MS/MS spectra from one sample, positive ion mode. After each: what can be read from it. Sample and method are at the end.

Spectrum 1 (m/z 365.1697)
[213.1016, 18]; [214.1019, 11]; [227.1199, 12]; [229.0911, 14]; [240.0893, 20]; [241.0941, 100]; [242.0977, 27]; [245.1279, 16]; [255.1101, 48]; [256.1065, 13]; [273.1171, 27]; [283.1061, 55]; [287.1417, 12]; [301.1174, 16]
Ion C18H25N2O6+, likely [M+H]+ of C18H24N2O6; structure open. RT = 3.5 min

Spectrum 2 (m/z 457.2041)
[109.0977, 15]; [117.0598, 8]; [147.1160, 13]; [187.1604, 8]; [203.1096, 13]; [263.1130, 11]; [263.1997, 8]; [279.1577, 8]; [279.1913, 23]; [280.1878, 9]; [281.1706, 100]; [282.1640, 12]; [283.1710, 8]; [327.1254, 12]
Composition C22H33O10+; not identified further. This scan alone may not settle the call. Much of the strong signal is not assigned to this ion. RT = 3.5 min

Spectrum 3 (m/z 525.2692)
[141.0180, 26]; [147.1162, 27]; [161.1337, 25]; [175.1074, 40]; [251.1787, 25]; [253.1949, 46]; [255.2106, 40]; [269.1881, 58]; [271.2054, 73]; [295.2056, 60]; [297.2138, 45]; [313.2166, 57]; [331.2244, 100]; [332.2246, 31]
Tentative composition C27H41O10+. This scan alone may not settle the call. RT = 3.7 min

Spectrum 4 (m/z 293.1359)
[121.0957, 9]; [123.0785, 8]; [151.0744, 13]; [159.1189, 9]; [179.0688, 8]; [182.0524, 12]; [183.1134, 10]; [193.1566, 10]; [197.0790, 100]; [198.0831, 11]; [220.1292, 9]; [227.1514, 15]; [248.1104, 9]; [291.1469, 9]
Low-mass fragments fit 121.0957 C4H13N2O2+. No formula scored well. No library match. RT = 3.5 min

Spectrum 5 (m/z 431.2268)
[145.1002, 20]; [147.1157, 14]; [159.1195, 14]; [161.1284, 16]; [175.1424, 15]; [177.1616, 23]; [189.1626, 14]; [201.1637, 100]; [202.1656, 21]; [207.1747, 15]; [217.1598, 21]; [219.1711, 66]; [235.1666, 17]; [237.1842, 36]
Low-mass fragments fit 147.1157 C11H15+, 145.1002 C11H13+. No formula scored well. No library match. RT = 3.0 min

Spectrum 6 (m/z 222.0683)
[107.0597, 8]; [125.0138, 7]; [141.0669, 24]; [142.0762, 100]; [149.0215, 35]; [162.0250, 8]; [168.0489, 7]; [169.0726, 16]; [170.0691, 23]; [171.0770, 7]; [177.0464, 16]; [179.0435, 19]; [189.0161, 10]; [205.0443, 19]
Composition C12H13ClNO+; not identified further. This scan alone may not settle the call. RT = 1.2 min

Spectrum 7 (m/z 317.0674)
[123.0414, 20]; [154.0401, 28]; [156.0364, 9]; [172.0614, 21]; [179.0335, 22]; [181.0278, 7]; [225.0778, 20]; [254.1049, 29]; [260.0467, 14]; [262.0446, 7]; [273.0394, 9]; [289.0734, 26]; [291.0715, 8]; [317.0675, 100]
Tentative composition C16H14ClN2O3+. RT = 3.3 min

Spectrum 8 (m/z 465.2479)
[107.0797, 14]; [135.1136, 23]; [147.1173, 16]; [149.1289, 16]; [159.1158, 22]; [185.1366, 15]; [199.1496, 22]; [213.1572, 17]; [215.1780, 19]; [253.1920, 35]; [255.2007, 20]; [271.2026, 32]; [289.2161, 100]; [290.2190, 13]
Tentative composition C25H37O8+. RT = 3.9 min

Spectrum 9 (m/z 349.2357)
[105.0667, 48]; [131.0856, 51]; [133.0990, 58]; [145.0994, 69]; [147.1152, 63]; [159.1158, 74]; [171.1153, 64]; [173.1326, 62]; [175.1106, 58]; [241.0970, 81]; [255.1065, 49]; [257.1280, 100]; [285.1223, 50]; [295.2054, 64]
Composition C21H33O4+; not identified further. RT = 4.2 min

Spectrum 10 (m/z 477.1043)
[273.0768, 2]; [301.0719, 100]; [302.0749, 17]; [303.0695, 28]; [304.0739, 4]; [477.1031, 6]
Precursor loses C6H8O6 to 301.0719. Candidate ion formulas, none certain: C19H25O12S+ (96% of fragment height). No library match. RT = 3.5 min

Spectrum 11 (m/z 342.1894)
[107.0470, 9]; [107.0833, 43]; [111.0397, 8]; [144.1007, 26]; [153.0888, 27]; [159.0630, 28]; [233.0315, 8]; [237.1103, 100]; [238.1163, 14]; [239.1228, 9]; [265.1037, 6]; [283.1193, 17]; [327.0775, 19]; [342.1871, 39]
Tentative composition C17H28NO6+. RT = 2.7 min.
Fragment ions: 144.1007 C7H14NO2+; 159.0630 C7H11O4+; 237.1103 C13H17O4+; 265.1037 C14H17O5+ loss of C3H11NO; 342.1871 precursor

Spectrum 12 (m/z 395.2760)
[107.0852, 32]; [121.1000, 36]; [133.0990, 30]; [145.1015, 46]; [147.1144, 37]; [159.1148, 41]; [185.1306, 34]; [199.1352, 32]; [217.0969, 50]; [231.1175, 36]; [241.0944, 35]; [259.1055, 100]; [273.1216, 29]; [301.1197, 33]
Low-mass fragments fit 159.1148 C12H15+, 121.1000 C9H13+, 107.0852 C8H11+. No formula scored well. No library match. RT = 4.0 min

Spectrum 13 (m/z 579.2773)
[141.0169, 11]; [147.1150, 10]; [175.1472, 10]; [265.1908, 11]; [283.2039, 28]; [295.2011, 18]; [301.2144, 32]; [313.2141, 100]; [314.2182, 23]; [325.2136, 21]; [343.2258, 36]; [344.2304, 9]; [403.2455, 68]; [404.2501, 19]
Tentative composition C30H43O11+. RT = 4.2 min.
Fragment ions: 141.0169 C6H5O4+; 147.1150 C11H15+; 175.1472 C13H19+; 283.2039 C20H27O+; 301.2144 C20H29O2+; 313.2141 C21H29O2+; 325.2136 C22H29O2+; 343.2258 C22H31O3+; 403.2455 C24H35O5+

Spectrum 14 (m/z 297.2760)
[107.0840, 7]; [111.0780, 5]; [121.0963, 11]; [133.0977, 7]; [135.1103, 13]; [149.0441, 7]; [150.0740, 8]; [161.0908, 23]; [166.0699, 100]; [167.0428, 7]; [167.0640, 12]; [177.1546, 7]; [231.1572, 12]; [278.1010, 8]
Tentative composition C19H37O2+. This scan alone may not settle the call. Much of the strong signal is not assigned to this ion. RT = 0.6 min

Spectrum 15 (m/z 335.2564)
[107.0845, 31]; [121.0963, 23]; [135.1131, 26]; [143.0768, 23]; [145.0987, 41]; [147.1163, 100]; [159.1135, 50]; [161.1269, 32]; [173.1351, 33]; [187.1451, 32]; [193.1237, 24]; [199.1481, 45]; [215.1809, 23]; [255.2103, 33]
Composition C21H35O3+; not identified further. Much of the strong signal is not assigned to this ion. RT = 4.2 min

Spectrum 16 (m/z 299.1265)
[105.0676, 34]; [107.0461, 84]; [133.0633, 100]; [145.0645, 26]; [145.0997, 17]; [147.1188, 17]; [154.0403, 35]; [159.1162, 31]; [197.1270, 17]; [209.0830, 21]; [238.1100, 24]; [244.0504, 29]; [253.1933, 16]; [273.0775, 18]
Tentatively Enterolactone, O=C1OCC(Cc2cccc(O)c2)C1Cc1cccc(O)c1 (C18H18O4, [M+H]+). Much of the strong signal is not assigned to this ion. RT = 4.3 min

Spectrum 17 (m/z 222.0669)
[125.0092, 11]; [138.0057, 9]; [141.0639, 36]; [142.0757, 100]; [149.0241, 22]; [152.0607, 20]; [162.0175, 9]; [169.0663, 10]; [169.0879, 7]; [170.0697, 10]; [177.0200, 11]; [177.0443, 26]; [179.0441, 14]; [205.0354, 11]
Tentative composition C12H13ClNO+. The call may need more than this one scan. RT = 1.8 min.
Fragment ions: 142.0757 C11H10+•; 152.0607 C12H8+•; 177.0443 C11H10Cl+ loss of CH3NO

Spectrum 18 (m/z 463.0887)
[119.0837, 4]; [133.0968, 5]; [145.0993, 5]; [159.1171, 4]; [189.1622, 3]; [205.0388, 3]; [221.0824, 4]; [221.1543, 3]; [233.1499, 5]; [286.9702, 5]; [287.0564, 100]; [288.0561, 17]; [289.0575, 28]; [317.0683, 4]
[M+H]+ of C21H19ClN2O8; a weak lead is Oxazepam glucuronide, O=C1Nc2ccc(Cl)cc2C(c2ccccc2)=NC1OC1OC(C(=O)O)C(O)C(O)C1O or something close to it. RT = 3.2 min.
Fragment ions: 119.0837 C9H11+; 133.0968 C5H13N2O2+; 145.0993 C11H13+; 221.0824 C12H14ClN2+; 287.0564 C15H12ClN2O2+; 288.0561 C19H11ClN+; 289.0575 C11H14ClN2O5+
Ranked candidates for C21H19ClN2O8 [M+H]+: Oxazepam glucuronide, O=C1Nc2ccc(Cl)cc2C(c2ccccc2)=NC1OC1OC(C(=O)O)C(O)C(O)C1O, p=0.56; something else, p=0.44

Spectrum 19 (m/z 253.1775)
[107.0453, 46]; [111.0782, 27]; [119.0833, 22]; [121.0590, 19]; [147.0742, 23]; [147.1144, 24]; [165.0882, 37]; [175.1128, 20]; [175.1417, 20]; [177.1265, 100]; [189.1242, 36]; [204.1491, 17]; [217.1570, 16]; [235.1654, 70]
Tentative composition C15H25O3+. This scan alone may not settle the call. Much of the strong signal is not assigned to this ion. RT = 3.3 min

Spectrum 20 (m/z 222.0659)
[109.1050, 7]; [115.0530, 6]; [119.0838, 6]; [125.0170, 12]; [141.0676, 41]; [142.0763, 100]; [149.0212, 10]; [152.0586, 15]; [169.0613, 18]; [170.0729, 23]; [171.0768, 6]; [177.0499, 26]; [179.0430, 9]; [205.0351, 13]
Tentative composition C12H13ClNO+. This scan alone may not settle the call. Much of the strong signal is not assigned to this ion. RT = 2.9 min

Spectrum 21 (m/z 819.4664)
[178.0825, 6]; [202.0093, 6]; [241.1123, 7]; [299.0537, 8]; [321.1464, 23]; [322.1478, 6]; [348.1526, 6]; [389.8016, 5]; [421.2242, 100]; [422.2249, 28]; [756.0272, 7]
Tentative composition C36H78NaO14P2+. RT = 2.3 min

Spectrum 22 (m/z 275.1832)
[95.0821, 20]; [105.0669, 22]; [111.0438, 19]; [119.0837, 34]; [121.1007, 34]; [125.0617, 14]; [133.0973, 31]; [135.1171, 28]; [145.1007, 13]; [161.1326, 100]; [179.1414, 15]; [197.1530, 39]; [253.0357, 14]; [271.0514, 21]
Tentative composition C14H27O5+. RT = 3.3 min

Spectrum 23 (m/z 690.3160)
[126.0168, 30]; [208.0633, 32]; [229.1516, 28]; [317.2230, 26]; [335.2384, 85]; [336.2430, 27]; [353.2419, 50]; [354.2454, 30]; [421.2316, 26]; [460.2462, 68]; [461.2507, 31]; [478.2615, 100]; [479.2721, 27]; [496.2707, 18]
Low-mass fragments fit 126.0168 C5H4NO3+. No formula scored well. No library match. RT = 3.6 min

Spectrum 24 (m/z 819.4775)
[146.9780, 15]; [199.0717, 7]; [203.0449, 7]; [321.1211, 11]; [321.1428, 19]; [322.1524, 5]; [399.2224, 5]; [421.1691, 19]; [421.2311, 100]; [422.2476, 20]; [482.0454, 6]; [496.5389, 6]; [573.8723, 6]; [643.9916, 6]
Tentative composition C36H78NaO14P2+. This scan alone may not settle the call. RT = 1.4 min

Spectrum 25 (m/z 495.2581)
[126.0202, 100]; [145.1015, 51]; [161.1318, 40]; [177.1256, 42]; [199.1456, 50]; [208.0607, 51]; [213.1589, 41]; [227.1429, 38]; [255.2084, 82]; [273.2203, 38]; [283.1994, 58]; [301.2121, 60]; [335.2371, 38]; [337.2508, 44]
Tentative composition C26H40NO6S+. What was isolated is the M+1 isotope of that ion. RT = 3.9 min

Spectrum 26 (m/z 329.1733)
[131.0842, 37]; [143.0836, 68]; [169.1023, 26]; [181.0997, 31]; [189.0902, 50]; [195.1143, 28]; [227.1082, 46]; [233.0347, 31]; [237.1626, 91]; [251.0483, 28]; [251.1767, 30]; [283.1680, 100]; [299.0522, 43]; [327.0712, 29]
Composition C20H25O4+; not identified further. RT = 4.1 min

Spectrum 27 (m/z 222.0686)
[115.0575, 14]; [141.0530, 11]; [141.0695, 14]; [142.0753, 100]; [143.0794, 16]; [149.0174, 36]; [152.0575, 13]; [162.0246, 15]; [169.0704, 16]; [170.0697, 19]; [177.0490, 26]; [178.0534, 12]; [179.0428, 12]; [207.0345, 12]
Tentative composition C10H12N3OS+. The call may need more than this one scan. Much of the strong signal is not assigned to this ion. RT = 0.7 min

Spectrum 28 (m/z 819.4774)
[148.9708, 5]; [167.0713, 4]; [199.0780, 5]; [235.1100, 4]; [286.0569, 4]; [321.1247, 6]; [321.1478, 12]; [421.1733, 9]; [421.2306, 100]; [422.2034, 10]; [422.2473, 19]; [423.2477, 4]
Tentative composition C36H78NaO14P2+. This scan alone may not settle the call. RT = 2.0 min.
Fragment ions: 148.9708 C3HO7+; 235.1100 C17H15O+

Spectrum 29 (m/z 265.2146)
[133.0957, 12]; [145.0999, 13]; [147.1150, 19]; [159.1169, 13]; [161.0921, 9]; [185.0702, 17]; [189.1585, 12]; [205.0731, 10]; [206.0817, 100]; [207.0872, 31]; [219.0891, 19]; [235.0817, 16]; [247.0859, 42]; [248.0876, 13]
Low-mass fragments fit 147.1150 C11H15+. No formula scored well. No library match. RT = 3.3 min

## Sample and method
Source given for the study: animalia
Instrument: maXis
Preparation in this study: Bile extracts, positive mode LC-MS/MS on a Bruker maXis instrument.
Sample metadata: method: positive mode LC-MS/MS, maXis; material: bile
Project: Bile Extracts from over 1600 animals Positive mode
Tags: Bile Acids, Animals, Bile Salts
